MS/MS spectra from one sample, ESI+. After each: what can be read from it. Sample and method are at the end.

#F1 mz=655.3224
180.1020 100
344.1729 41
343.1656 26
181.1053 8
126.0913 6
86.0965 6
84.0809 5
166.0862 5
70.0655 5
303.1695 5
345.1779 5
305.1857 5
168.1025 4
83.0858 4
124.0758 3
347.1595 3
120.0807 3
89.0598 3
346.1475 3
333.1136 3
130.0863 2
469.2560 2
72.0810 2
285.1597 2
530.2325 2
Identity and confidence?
Small ions: 86.0965 C5H12N+, 84.0809 C5H10N+, 70.0655 C4H8N+. No formula scored well. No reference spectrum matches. tR 225 s.

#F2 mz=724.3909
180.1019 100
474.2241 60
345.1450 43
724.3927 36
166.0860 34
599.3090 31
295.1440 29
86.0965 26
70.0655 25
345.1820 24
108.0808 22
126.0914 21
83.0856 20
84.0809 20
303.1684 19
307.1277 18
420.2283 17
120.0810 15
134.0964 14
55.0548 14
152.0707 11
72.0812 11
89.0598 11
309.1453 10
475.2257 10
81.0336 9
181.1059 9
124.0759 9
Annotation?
Best ion formula, uncertain: C38H54N5O9+. Confidence 0.50. tR 228 s.
Peak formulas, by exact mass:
  724.3927 = C38H54N5O9+ (precursor)
  474.2241 = C24H32N3O7+
  420.2283 = C25H30N3O3+
  345.1820 = C19H25N2O4+
  345.1450 = C18H21N2O5+
  309.1453 = C15H21N2O5+
  307.1277 = C15H19N2O5+
  295.1440 = C18H19N2O2+
  180.1019 = C10H14NO2+
  166.0860 = C9H12NO2+
  152.0707 = C8H10NO2+
  134.0964 = C9H12N+
  126.0914 = C7H12NO+
  124.0759 = C7H10NO+
  120.0810 = C8H10N+
  108.0808 = C7H10N+
  86.0965 = C5H12N+
  84.0809 = C5H10N+
  83.0856 = C6H11+
  81.0336 = C5H5O+
  72.0812 = C4H10N+
  70.0655 = C4H8N+
  55.0548 = C4H7+

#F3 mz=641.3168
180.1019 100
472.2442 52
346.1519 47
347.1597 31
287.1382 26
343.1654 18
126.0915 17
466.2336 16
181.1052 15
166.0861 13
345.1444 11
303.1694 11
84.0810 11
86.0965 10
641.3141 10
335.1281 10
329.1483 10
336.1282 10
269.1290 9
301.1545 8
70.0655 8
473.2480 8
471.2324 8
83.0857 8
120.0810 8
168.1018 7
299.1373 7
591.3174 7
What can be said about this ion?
Small ions: 126.0915 C7H12NO+, 120.0810 C8H10N+, 86.0965 C5H12N+, 84.0810 C5H10N+, 83.0857 C6H11+, 70.0655 C4H8N+. No formula scored well. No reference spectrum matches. tR 229 s.

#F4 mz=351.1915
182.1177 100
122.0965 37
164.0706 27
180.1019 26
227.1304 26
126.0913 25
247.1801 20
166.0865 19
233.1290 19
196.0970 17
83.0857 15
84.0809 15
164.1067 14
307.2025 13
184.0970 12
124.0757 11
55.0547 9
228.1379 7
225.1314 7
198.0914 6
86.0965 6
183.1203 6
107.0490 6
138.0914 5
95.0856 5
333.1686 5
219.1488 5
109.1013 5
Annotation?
Best ion formula, uncertain: C18H27N2O5+. A better scan would help confirm this. Confidence 0.75. tR 227 s.
Peak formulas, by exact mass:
  307.2025 = C17H27N2O3+ (loss of CO2)
  247.1801 = C15H23N2O+ (loss of C3H4O4)
  233.1290 = C13H17N2O2+ (loss of C5H10O3)
  228.1379 = C15H18NO+ (loss of C3H9NO4)
  227.1304 = C15H17NO+•
  219.1488 = C13H19N2O+ (loss of C5H8O4)
  196.0970 = C10H14NO3+ (loss of C8H13NO2)
  184.0970 = C9H14NO3+ (loss of C9H13NO2)
  182.1177 = C10H16NO2+ (loss of C8H11NO3)
  180.1019 = C10H14NO2+ (loss of C8H13NO3)
  166.0865 = C9H12NO2+ (loss of C9H15NO3)
  164.1067 = C10H14NO+ (loss of C8H13NO4)
  164.0706 = C9H10NO2+ (loss of C9H17NO3)
  138.0914 = C8H12NO+
  126.0913 = C7H12NO+
  124.0757 = C7H10NO+
  122.0965 = C8H12N+
  109.1013 = C8H13+
  107.0490 = C7H7O+
  95.0856 = C7H11+
  86.0965 = C5H12N+
  84.0809 = C5H10N+
  83.0857 = C6H11+
  55.0547 = C4H7+

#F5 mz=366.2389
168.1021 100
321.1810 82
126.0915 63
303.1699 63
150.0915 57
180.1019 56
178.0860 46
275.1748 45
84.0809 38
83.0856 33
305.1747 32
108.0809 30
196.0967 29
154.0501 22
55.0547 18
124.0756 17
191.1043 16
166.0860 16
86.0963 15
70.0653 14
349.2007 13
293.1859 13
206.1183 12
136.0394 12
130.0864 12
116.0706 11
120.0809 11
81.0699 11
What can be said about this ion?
Losses from the precursor: C2H7N to 321.1810, C3H9NO2 to 275.1748. Small ions: 154.0501 C7H8NO3+, 150.0915 C9H12NO+, 130.0864 C6H12NO2+, 126.0915 C7H12NO+, 120.0809 C8H10N+, 116.0706 C5H10NO2+, 108.0809 C7H10N+, 86.0963 C5H12N+, 84.0809 C5H10N+, 83.0856 C6H11+, 81.0699 C6H9+, 70.0653 C4H8N+, 55.0547 C4H7+. Tentative formulas, best first: C19H32N3O4+ (100% of fragment height). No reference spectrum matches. tR 222 s.

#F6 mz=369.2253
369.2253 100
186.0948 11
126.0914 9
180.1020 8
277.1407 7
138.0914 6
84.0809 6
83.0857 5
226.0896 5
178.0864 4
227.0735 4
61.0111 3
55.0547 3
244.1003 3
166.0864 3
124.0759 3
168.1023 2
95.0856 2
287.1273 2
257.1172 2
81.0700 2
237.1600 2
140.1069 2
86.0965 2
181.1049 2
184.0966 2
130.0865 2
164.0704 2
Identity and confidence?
Small ions: 130.0865 C6H12NO2+, 124.0759 C7H10NO+, 95.0856 C7H11+, 86.0965 C5H12N+, 84.0809 C5H10N+, 83.0857 C6H11+, 81.0700 C6H9+, 55.0547 C4H7+. No formula scored well. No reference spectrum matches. tR 225 s.

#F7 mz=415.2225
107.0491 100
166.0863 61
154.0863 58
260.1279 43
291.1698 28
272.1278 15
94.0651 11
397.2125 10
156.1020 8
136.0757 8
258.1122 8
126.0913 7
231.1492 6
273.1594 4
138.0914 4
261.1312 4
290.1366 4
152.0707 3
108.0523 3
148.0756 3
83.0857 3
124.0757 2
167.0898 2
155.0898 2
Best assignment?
C23H31N2O5+; most likely C23H30N2O5 as [M+H]+. No structure assigned. Confidence 0.81. tR 227 s.
Peak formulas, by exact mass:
  397.2125 = C23H29N2O4+ (loss of H2O)
  291.1698 = C16H23N2O3+ (loss of C7H8O2)
  273.1594 = C16H21N2O2+ (loss of C7H10O3)
  272.1278 = C16H18NO3+ (loss of C7H13NO2)
  260.1279 = C15H18NO3+ (loss of C8H13NO2)
  258.1122 = C15H16NO3+ (loss of C8H15NO2)
  231.1492 = C14H19N2O+ (loss of C9H12O4)
  166.0863 = C9H12NO2+
  156.1020 = C8H14NO2+
  154.0863 = C8H12NO2+
  138.0914 = C8H12NO+
  136.0757 = C8H10NO+
  126.0913 = C7H12NO+
  107.0491 = C7H7O+
  94.0651 = C6H8N+

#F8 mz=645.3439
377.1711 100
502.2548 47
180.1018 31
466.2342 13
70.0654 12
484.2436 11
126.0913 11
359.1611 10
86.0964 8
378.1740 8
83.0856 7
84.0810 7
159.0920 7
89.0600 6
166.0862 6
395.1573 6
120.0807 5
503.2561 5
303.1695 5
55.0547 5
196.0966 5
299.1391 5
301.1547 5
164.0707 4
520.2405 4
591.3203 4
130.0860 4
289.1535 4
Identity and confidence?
C33H49N4O9+; most likely C33H48N4O9 as [M+H]+. No structure assigned. Confidence 0.74. tR 228 s.
Peak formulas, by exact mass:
  591.3203 = C33H43N4O6+ (loss of 3 H2O)
  502.2548 = C26H36N3O7+ (loss of C7H13NO2)
  484.2436 = C26H34N3O6+ (loss of C7H15NO3)
  466.2342 = C26H32N3O5+ (loss of C7H17NO4)
  395.1573 = C17H23N4O7+
  377.1711 = C19H25N2O6+
  359.1611 = C19H23N2O5+
  303.1695 = C17H23N2O3+
  301.1547 = C17H21N2O3+
  299.1391 = C17H19N2O3+
  196.0966 = C10H14NO3+
  180.1018 = C10H14NO2+
  166.0862 = C9H12NO2+
  164.0707 = C9H10NO2+
  159.0920 = C10H11N2+
  130.0860 = C6H12NO2+
  126.0913 = C7H12NO+
  120.0807 = C8H10N+
  86.0964 = C5H12N+
  84.0810 = C5H10N+
  83.0856 = C6H11+
  70.0654 = C4H8N+
  55.0547 = C4H7+

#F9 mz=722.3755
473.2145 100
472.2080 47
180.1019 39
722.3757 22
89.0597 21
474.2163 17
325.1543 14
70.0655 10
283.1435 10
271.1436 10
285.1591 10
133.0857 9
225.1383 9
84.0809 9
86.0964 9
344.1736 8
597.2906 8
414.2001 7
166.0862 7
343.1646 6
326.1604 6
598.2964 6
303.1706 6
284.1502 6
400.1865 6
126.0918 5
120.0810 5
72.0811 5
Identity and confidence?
Small ions: 126.0918 C7H12NO+, 120.0810 C8H10N+, 89.0597 C4H9O2+, 86.0964 C5H12N+, 84.0809 C5H10N+, 70.0655 C4H8N+. No formula scored well. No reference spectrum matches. tR 223 s.

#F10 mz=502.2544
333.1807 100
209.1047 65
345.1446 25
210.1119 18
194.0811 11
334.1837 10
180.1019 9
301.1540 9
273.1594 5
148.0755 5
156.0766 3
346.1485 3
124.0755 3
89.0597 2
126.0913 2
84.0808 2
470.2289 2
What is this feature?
Tentative formulas, best first: C26H36N3O7+ (92% of fragment height). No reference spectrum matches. tR 226 s.

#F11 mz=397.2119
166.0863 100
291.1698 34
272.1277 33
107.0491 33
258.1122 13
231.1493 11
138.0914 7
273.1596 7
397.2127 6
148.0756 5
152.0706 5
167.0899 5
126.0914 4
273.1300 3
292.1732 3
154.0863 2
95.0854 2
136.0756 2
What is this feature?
Best ion formula, uncertain: C23H29N2O4+. Confidence 0.61. tR 227 s.
Peak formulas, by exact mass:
  397.2127 = C23H29N2O4+ (precursor)
  291.1698 = C16H23N2O3+ (loss of C7H6O)
  273.1596 = C16H21N2O2+ (loss of C7H8O2)
  272.1277 = C16H18NO3+ (loss of C7H11NO)
  258.1122 = C15H16NO3+ (loss of C8H13NO)
  231.1493 = C14H19N2O+ (loss of C9H10O3)
  166.0863 = C9H12NO2+
  152.0706 = C8H10NO2+
  148.0756 = C9H10NO+
  138.0914 = C8H12NO+
  126.0914 = C7H12NO+
  107.0491 = C7H7O+

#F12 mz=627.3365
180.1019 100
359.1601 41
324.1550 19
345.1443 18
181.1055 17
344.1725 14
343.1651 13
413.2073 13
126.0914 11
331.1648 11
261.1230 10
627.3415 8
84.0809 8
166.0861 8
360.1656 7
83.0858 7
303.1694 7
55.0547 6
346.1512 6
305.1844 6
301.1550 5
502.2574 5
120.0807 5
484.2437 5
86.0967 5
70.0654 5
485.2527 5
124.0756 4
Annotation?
C33H47N4O8+; most likely C33H46N4O8 as [M+H]+. No structure assigned. Likely class: Tetrapyrroles and derivatives. A better scan would help confirm this. Confidence 0.81. tR 221 s.
Peak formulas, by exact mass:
  627.3415 = C33H47N4O8+ (precursor)
  485.2527 = C28H37O7+ (loss of C5H10N4O)
  484.2437 = C26H34N3O6+ (loss of C7H13NO2)
  413.2073 = C23H29N2O5+
  359.1601 = C19H23N2O5+
  346.1512 = C15H24NO8+
  345.1443 = C18H21N2O5+
  344.1725 = C19H24N2O4+•
  343.1651 = C19H23N2O4+
  331.1648 = C18H23N2O4+
  324.1550 = C15H22N3O5+
  305.1844 = C17H25N2O3+
  303.1694 = C17H23N2O3+
  301.1550 = C17H21N2O3+
  261.1230 = C14H17N2O3+
  180.1019 = C10H14NO2+
  166.0861 = C9H12NO2+
  126.0914 = C7H12NO+
  124.0756 = C7H10NO+
  120.0807 = C8H10N+
  86.0967 = C5H12N+
  84.0809 = C5H10N+
  83.0858 = C6H11+
  70.0654 = C4H8N+
  55.0547 = C4H7+

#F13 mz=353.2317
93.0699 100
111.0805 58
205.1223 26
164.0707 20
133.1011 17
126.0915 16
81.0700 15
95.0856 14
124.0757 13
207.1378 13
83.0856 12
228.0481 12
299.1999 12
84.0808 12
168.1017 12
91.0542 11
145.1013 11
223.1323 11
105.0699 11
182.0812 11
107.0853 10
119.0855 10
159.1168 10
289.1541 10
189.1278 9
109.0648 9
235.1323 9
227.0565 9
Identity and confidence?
Losses from the precursor: 3 H2O to 299.1999. Small ions: 159.1168 C12H15+, 145.1013 C11H13+, 133.1011 C10H13+, 126.0915 C7H12NO+, 119.0855 C9H11+, 107.0853 C8H11+, 105.0699 C8H9+, 95.0856 C7H11+, 93.0699 C7H9+, 91.0542 C7H7+, 84.0808 C5H10N+, 83.0856 C6H11+, 81.0700 C6H9+. No formula scored well. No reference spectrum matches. tR 221 s.

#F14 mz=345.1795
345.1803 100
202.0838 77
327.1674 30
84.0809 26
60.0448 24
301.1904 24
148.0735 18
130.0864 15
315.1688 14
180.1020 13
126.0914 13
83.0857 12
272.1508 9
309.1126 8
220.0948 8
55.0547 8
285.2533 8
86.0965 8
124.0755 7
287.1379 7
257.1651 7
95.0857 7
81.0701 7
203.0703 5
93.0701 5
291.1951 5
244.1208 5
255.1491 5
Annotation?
Losses from the precursor: CH2O to 315.1688, CO2 to 301.1904. Small ions: 130.0864 C6H12NO2+, 95.0857 C7H11+, 93.0701 C7H9+, 86.0965 C5H12N+, 84.0809 C5H10N+, 83.0857 C6H11+, 81.0701 C6H9+, 60.0448 C2H6NO+, 55.0547 C4H7+. No formula scored well. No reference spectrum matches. tR 228 s.

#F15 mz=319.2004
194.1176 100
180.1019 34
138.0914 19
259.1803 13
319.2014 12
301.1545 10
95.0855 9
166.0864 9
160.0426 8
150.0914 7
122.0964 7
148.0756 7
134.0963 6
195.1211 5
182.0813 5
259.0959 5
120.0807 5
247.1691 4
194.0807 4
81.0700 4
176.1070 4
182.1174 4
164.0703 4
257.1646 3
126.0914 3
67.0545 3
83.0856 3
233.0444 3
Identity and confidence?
Losses from the precursor: C2H4O2 to 259.1803. Small ions: 134.0963 C9H12N+, 122.0964 C8H12N+, 95.0855 C7H11+. Tentative formulas, best first: C18H27N2O3+ (83% of fragment height). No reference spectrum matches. tR 224 s.

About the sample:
Sample origin: Homo sapiens
Instrument: Q Exactive
Material: stool
Method: C18 RP UHPLC positive, Q Exactive
Treatment: stored dry (no buffer)
Title: Neurogerm Core buffer-stored samples.
